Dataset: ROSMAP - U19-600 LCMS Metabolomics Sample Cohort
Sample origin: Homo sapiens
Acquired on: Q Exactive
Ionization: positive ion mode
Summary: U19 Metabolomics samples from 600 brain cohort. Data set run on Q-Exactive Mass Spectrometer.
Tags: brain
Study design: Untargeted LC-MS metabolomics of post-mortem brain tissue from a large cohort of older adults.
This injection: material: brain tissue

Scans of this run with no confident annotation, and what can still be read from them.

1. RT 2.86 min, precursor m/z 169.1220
    100.1125/100
    125.1074/79
    81.0705/46 = C6H9+ (loss of C4H8O2)
    107.0859/46 = C8H11+ (loss of C2H6O2)
    97.0652/45 = C6H9O+ (loss of C4H8O)
    146.0297/42
    109.1015/38 = C8H13+ (loss of C2H4O2)
    109.0650/31 = C7H9O+ (loss of C3H8O)
    125.0961/30 = C8H13O+ (loss of C2H4O)
    93.0703/30 = C7H9+ (loss of C3H8O2)
What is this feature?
C10H17O2+; most likely C10H16O2 as [M+H]+. No structure assigned. Confidence 0.82.

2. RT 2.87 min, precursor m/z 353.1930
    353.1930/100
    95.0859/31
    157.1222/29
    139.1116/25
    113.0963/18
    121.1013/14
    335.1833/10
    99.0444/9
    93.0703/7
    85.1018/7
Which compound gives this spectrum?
Mass differences fit H2O to 335.1833. By mass alone: 157.1222 C9H17O2+, 139.1116 C9H15O+, 121.1013 C9H13+, 113.0963 C7H13O+, 99.0444 C5H7O2+, 95.0859 C7H11+, 93.0703 C7H9+, 85.1018 C6H13+. No formula scored well. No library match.

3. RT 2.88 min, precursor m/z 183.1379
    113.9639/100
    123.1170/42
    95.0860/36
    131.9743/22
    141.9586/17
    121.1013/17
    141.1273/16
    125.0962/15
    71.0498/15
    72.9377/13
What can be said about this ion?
C11H19O2+; most likely C11H18O2 as [M+H]+. No structure assigned. Much of the strong signal is not assigned to this ion.

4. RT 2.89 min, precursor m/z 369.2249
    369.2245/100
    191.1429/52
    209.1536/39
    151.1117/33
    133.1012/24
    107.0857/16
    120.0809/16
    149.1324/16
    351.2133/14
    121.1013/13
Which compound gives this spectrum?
By mass alone: 151.1117 C10H15O+, 149.1324 C11H17+, 133.1012 C10H13+, 121.1013 C9H13+, 120.0809 C8H10N+, 107.0857 C8H11+. Commonly read as 120.0809 (phenylalanine immonium), though other structures fit. Ranked ion formulas (unconfirmed): C18H34NaO6+ (86% of fragment height). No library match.

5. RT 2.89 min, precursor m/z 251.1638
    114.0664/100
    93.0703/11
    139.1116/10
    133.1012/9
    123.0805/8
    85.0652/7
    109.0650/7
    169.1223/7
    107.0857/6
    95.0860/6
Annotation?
The ion is C15H23O3+.

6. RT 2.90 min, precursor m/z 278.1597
    227.1275/100
    245.1380/78
    125.0961/63 = C8H13O+
    197.1170/59 = C11H17O3+ (loss of CH7NO3)
    189.1120/55 = C9H17O4+ (loss of C3H7NO2)
    97.1015/37 = C7H13+
    171.1014/37 = C9H15O3+
    215.1276/36 = C11H19O4+ (loss of CH5NO2)
    243.1223/18 = C12H19O5+ (loss of H2O + NH3)
    225.1118/18 = C12H17O4+ (loss of 2 H2O + NH3)
Identity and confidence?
C12H24NO6+; most likely C12H20O6 as [M+NH4]+. No structure assigned. Confidence 0.70.

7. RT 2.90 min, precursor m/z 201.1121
    86.0605/100
    119.0857/49 = C9H11+ (loss of CH6O4)
    137.0960/43 = C9H13O+ (loss of CH2O2 + H2O)
    184.1330/37
    95.0860/28 = C7H11+
    201.1119/21 = C10H17O4+ precursor
    123.0805/19 = C8H11O+ (loss of C2H6O3)
    104.0710/18
    121.1014/17 = C9H13+ (loss of CH4O4)
    71.0862/14 = C5H11+
What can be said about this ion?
C10H17O4+; most likely C10H16O4 as [M+H]+. No structure assigned. Confidence 0.79.

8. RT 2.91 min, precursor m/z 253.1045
    253.1044/100 = C11H18NaO5+ precursor
    101.0601/56 = C5H9O2+
    109.0651/34 = C7H9O+
    114.0664/20
    209.1169/19
    147.0438/19 = C9H7O2+
    219.1380/17
    99.0444/17 = C5H7O2+
    95.0860/17 = C7H11+
    119.0858/16 = C9H11+
What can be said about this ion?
Tentative composition C11H18NaO5+. This ion alone may not settle the call. Confidence 0.86.

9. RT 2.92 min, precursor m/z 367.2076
    367.2086/100 = C18H32NaO6+ precursor
    236.1391/75
    218.1286/34
    95.0859/11 = C7H11+
    237.1425/8
    113.0963/7 = C7H13O+
    99.0443/6 = C5H7O2+
    194.1150/5
    349.1981/4 = C18H30NaO5+ (loss of H2O)
    323.0777/4
What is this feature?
Tentatively delta14-9-PhytoF, CCC(O)C=CC(O)C1CC(O)C(CCCCCCCC(=O)O)O1 or a related isomer (C18H32O6, [M+Na]+). This scan alone may not settle the call. Confidence 0.51.
Ranked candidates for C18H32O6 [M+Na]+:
  delta14-9-PhytoF, CCC(O)C=CC(O)C1CC(O)C(CCCCCCCC(=O)O)O1, p=0.12
  delta10-13-PhytoF, CCC1OC(C(O)C=CC(O)CCCCCCCC(=O)O)CC1O, p=0.05
  delta14-10-PhytoF, CCC(O)C=CC1OC(C(O)CCCCCCCC(=O)O)CC1O, p=0.05
  FA 18:2+4O, CCC(O)C1CC(O)C(C=CC(O)CCCCCCCC(=O)O)O1, p=0.05
  CCC(O)C1CC(O)C(CC=CCC(O)CCCCCC(=O)O)O1, p=0.04
  other, p=0.69

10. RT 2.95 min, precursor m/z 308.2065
    95.0859/100 = C7H11+
    113.0963/69 = C7H13O+
    89.0237/51 = C3H5O3+
    153.0405/41 = C4H9O6+
    275.1121/30
    123.0806/25 = C8H11O+
    99.0445/20 = C5H7O2+
    141.0908/19 = C8H13O2+
    131.1067/15 = C7H15O2+
    125.0962/14 = C8H13O+
Best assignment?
C14H30NO6+; most likely C14H26O6 as [M+NH4]+. No structure assigned. Confidence 0.80.

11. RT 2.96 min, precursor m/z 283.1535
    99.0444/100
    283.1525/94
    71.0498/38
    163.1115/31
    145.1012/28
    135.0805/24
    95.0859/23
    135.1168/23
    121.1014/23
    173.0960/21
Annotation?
Mass differences fit C6H10O5 to 121.1014. By mass alone: 145.1012 C11H13+, 135.1168 C10H15+, 135.0805 C9H11O+, 121.1014 C9H13+, 99.0444 C5H7O2+, 95.0859 C7H11+. No formula scored well. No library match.

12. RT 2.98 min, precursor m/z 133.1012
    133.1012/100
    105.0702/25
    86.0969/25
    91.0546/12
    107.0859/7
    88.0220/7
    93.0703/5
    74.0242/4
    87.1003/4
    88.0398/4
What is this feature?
Mass differences fit C2H4 to 105.0702, C3H6 to 91.0546. By mass alone: 107.0859 C8H11+, 105.0702 C8H9+, 93.0703 C7H9+, 91.0546 C7H7+. Commonly read as 91.0546 (benzyl or tropylium), though other structures fit. No formula scored well. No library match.

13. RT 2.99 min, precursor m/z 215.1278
    133.1012/100 = C10H13+ (loss of CH6O4)
    151.1117/68 = C10H15O+ (loss of CH2O2 + H2O)
    109.1016/38 = C8H13+
    215.1276/34 = C11H19O4+ precursor
    91.0547/25 = C7H7+
    179.1066/23 = C11H15O2+ (loss of 2 H2O)
    67.0550/23 = C5H7+
    107.0859/19 = C8H11+
    81.0704/18 = C6H9+
    181.1224/17
What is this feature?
Tentatively the lipid FA 11:2;O2 (C11H18O4, [M+H]+). Confidence 0.57.

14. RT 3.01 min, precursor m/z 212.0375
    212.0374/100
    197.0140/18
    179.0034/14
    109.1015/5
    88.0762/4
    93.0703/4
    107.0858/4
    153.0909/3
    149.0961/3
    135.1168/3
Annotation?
By mass alone: 93.0703 C7H9+. Ranked ion formulas (unconfirmed): C9H10NO3S+ (47% of fragment height). If right, neutral C9H9NO3S, [M+H]+. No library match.

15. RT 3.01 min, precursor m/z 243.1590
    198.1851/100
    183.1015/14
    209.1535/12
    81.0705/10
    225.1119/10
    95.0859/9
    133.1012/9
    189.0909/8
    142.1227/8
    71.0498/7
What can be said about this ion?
C13H23O4+; most likely C13H22O4 as [M+H]+. No structure assigned. Much of the strong signal is not assigned to this ion.

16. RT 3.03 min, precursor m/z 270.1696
    249.0909/100
    229.0916/65
    191.1065/52 = C12H15O2+ (loss of C2H9NO2)
    125.0961/48 = C8H13O+
    125.0599/48 = C7H9O2+
    109.0650/47 = C7H9O+
    95.0860/45 = C7H11+
    123.0805/43 = C8H11O+
    107.0859/42 = C8H11+
    147.1166/42 = C11H15+
Identity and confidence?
Tentative composition C14H24NO4+. Confidence 0.58.

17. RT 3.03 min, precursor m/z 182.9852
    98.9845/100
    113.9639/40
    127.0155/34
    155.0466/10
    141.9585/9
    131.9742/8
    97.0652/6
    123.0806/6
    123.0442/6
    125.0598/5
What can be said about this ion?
Likely inorganic or metal-containing ion. Confidence 0.80.

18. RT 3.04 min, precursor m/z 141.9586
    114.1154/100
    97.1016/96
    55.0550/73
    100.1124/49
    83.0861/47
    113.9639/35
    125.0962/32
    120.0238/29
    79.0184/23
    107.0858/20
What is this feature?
Likely iron adduct ion: FeC3H4NO2+. This scan alone may not settle the call. Confidence 0.95.

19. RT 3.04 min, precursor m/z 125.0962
    55.0550/100 = C4H7+ (loss of C4H6O)
    125.0962/83 = C8H13O+ precursor
    84.9602/75
    97.1016/44 = C7H13+ (loss of CO)
    81.0704/41 = C6H9+ (loss of C2H4O)
    79.0548/24 = C6H7+ (loss of C2H6O)
    69.0705/24 = C5H9+ (loss of C3H4O)
    107.0858/21 = C8H11+ (loss of H2O)
    67.0549/17 = C5H7+ (loss of C3H6O)
    55.0186/15 = C3H3O+ (loss of C5H10)
Identity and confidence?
C8H13O+; most likely C8H12O as [M+H]+. No structure assigned. Confidence 0.79.

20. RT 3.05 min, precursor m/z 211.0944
    211.0941/100 = C9H16NaO4+ precursor
    179.0702/68
    153.0910/57 = C9H13O2+ (loss of H3NaO2)
    149.0597/49
    105.0338/35 = C7H5O+
    98.9846/29
    95.0860/27 = C7H11+
    107.0859/27 = C8H11+
    99.0446/26 = C5H7O2+
    133.1012/22
Annotation?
Tentative composition C9H16NaO4+. This scan alone may not settle the call. Confidence 0.87.
Ranked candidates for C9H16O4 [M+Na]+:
  Azelaic acid, O=C(O)CCCCCCCC(=O)O, p=0.07
  1,5-dimethyl-8-oxabicyclo[3.2.1]octane-3,6,7-triol, CC12CC(O)CC(C)(O1)C(O)C2O, p=0.04
  other, p=0.89

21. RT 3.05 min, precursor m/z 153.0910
    113.9639/100
    93.0704/47 = C7H9+ (loss of C2H4O2)
    107.0858/44 = C8H11+ (loss of CH2O2)
    111.0807/39 = C7H11O+ (loss of C2H2O)
    79.0548/37 = C6H7+ (loss of C3H6O2)
    135.0803/36 = C9H11O+ (loss of H2O)
    72.9378/36
    153.0909/35 = C9H13O2+ precursor
    67.0549/34 = C5H7+ (loss of C4H6O2)
    98.9845/27
What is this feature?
The ion is C9H13O2+. Confidence 0.99.

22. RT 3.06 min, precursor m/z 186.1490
    81.0705/100 = C6H9+
    67.0549/50 = C5H7+
    85.0653/33 = C5H9O+
    133.1013/32 = C10H13+ (loss of 2 H2O + NH3)
    123.1170/27 = C9H15+ (loss of CH5NO2)
    71.0498/21 = C4H7O+
    151.1118/17 = C10H15O+ (loss of H2O + NH3)
    169.1222/13 = C10H17O2+ (loss of NH3)
    109.1014/13 = C8H13+ (loss of C2H7NO2)
    107.0858/12 = C8H11+ (loss of C2H9NO2)
Which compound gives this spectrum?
C10H20NO2+; most likely C10H16O2 as [M+NH4]+. No structure assigned. Confidence 0.79.

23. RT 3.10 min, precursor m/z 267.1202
    267.1200/100 = C12H20NaO5+ precursor
    99.0444/17 = C5H7O2+
    209.1170/8 = C12H17O3+ (loss of H3NaO2)
    249.1481/7
    69.0341/6 = C4H5O+
    149.0961/5 = C10H13O+
    231.1381/5
    191.1066/5 = C12H15O2+ (loss of H5NaO3)
    71.0498/4 = C4H7O+
    189.1275/4
What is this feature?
C12H20NaO5+; most likely C12H20O5 as [M+Na]+. No structure assigned. Confidence 0.84.

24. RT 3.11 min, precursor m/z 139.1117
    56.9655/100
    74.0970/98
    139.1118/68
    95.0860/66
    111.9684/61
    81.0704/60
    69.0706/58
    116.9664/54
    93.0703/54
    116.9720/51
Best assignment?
Mass differences fit C2H6O to 93.0703. By mass alone: 95.0860 C7H11+, 93.0703 C7H9+, 81.0704 C6H9+. No formula scored well. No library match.

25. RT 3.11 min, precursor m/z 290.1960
    257.1384/100
    137.0961/75 = C9H13O+
    95.0860/44 = C7H11+
    99.0444/41 = C5H7O2+
    109.1014/32 = C8H13+
    125.0962/25 = C8H13O+
    119.0858/22 = C9H11+
    107.0858/21 = C8H11+
    123.0806/20 = C8H11O+
    165.0910/20
What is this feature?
C14H28NO5+; most likely C14H24O5 as [M+NH4]+. No structure assigned. Confidence 0.75.

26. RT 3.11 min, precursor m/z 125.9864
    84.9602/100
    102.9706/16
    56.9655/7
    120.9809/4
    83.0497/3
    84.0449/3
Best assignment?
Likely calcium adduct ion: CaC3H4NO2+. Confidence 0.65.

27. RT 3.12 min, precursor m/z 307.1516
    307.1512/100 = C15H24NaO5+ precursor
    59.0499/76 = C3H7O+
    267.1200/46 = C12H20NaO5+ (loss of C3H4)
    123.0806/44 = C8H11O+
    95.0859/40 = C7H11+
    99.0444/39 = C5H7O2+
    81.0704/38 = C6H9+
    107.0859/38 = C8H11+
    290.2109/30
    95.0495/28 = C6H7O+
Annotation?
Tentative composition C15H24NaO5+. This scan alone may not settle the call. Confidence 0.74.
Ranked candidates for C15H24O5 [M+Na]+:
  Dihydroartemisinin, CC1CCC2C(C)C(O)OC3OC4(C)CCC1C32OO4, p=0.14
  Merulin B, (rel)-, CC1(C)CCC(=O)C2(C)OOC3CC12CCC3(O)CO, p=0.04
  other, p=0.82

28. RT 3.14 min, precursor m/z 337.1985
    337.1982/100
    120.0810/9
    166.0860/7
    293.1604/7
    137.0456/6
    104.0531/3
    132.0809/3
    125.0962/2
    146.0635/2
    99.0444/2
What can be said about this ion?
By mass alone: 137.0456 C5H5N4O+, 132.0809 C9H10N+, 125.0962 C8H13O+, 120.0810 C8H10N+, 99.0444 C5H7O2+. Commonly read as 120.0810 (phenylalanine immonium), though other structures fit. Ranked ion formulas (unconfirmed): C15H25N6O3+ (83% of fragment height). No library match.

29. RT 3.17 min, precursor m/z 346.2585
    99.0445/100 = C5H7O2+
    193.1587/94
    275.2006/90 = C18H27O2+ (loss of H9NO3)
    153.0910/88 = C9H13O2+
    293.2108/88 = C18H29O3+ (loss of 2 H2O + NH3)
    127.0755/81 = C7H11O2+
    175.1481/59 = C13H19+
    107.0858/57 = C8H11+
    211.1327/52
    143.1067/47 = C8H15O2+
Annotation?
C18H36NO5+; most likely C18H32O5 as [M+NH4]+. No structure assigned. Confidence 0.86.

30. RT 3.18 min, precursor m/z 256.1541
    74.0970/100
    95.0859/24 = C7H11+
    121.1013/15 = C9H13+
    149.0596/15
    241.1432/15
    101.0601/13 = C5H9O2+
    181.1222/13 = C11H17O2+ (loss of C2H5NO2)
    129.0547/10 = C6H9O3+
    163.1116/8 = C11H15O+ (loss of C2H7NO3)
    139.1117/7 = C9H15O+
What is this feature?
Tentative composition C13H22NO4+. Likely class: Benzene and substituted derivatives. Confidence 0.84.
